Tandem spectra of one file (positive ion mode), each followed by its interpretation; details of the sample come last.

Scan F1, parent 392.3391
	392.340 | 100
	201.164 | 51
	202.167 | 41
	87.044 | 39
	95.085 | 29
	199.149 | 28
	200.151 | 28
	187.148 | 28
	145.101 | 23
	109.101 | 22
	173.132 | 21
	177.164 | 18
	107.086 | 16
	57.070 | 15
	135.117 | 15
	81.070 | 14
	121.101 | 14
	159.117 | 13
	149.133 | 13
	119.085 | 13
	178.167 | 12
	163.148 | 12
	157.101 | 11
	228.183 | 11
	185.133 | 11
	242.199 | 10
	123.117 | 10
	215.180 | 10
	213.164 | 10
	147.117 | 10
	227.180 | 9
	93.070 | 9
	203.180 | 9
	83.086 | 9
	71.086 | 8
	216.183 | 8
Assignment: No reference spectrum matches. No formula scored well. By mass alone: 173.132 C13H17+, 163.148 C12H19+, 159.117 C12H15+, 157.101 C12H13+, 149.133 C11H17+, 147.117 C11H15+, 145.101 C11H13+, 135.117 C10H15+, 123.117 C9H15+, 119.085 C9H11+, 109.101 C8H13+, 107.086 C8H11+, 95.085 C7H11+, 93.070 C7H9+, 87.044 C4H7O2+, 83.086 C6H11+, 81.070 C6H9+, 71.086 C5H11+, 57.070 C4H9+. Observed at 489 s.

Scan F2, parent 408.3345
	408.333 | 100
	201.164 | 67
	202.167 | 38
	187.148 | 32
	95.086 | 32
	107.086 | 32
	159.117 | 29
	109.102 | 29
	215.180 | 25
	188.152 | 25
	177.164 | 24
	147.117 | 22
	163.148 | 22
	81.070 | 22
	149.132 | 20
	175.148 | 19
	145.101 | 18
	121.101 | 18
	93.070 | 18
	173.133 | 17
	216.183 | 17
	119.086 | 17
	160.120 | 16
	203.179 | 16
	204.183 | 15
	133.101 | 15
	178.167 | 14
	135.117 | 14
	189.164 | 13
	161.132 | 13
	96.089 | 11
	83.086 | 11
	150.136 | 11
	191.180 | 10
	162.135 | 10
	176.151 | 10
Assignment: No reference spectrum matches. No formula scored well. By mass alone: 173.133 C13H17+, 163.148 C12H19+, 161.132 C12H17+, 159.117 C12H15+, 149.132 C11H17+, 147.117 C11H15+, 145.101 C11H13+, 135.117 C10H15+, 133.101 C10H13+, 119.086 C9H11+, 109.102 C8H13+, 107.086 C8H11+, 95.086 C7H11+, 93.070 C7H9+, 83.086 C6H11+, 81.070 C6H9+. Observed at 505 s.

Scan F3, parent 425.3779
	287.201 | 100
	83.086 | 71 = C6H11+
	175.112 | 31 = C12H15O+
	81.070 | 31 = C6H9+
	95.086 | 26 = C7H11+
	69.070 | 24 = C5H9+
	109.101 | 23 = C8H13+
	135.117 | 20 = C10H15+
	57.070 | 19 = C4H9+
	97.101 | 18 = C7H13+
	147.117 | 17 = C11H15+
	149.133 | 16 = C11H17+
	107.085 | 16 = C8H11+
	145.101 | 16 = C11H13+
	123.117 | 14 = C9H15+
	121.101 | 13
	105.070 | 12 = C8H9+
	55.055 | 11 = C4H7+
	119.085 | 10 = C9H11+
	133.101 | 10 = C10H13+
	191.179 | 9 = C14H23+
	189.164 | 9 = C14H21+
	407.328 | 8
	187.149 | 8 = C14H19+
	161.133 | 8 = C12H17+
	175.147 | 8 = C13H19+
	173.095 | 7
	203.180 | 7 = C15H23+
	285.220 | 7
	127.112 | 6 = C8H15O+
	159.116 | 6 = C12H15+
	173.132 | 6 = C13H17+
	93.070 | 6 = C7H9+
	312.069 | 6
	231.210 | 6 = C17H27+
	215.180 | 5 = C16H23+
Assignment: Ion formula C30H49O+; adduct and structure open. Likely class: Steroids and steroid derivatives. Observed at 522 s.

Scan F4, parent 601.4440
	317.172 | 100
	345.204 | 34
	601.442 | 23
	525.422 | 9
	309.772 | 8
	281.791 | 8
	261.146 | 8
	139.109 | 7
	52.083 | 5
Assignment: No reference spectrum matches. Tentative formulas, best first: C35H62NaO6+ 0.19. Observed at 568 s.

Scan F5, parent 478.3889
	121.065 | 100 = C8H9O+
	167.070 | 22 = C9H11O3+
	81.070 | 12 = C6H9+
	95.086 | 11 = C7H11+
	83.086 | 10 = C6H11+
	109.101 | 10 = C8H13+
	97.101 | 9 = C7H13+
	111.117 | 8 = C8H15+
	71.086 | 8 = C5H11+
	461.355 | 7
	457.117 | 7
	277.294 | 7
	365.241 | 7
	130.143 | 7
	57.070 | 7 = C4H9+
	83.914 | 6
	69.070 | 6 = C5H9+
Assignment: Likely formula C29H48O4 ([M+NH4]+, ion C29H52NO4+). Observed at 570 s.

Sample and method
Source given for the study: environmental samples
Acquired on: Q Exactive
This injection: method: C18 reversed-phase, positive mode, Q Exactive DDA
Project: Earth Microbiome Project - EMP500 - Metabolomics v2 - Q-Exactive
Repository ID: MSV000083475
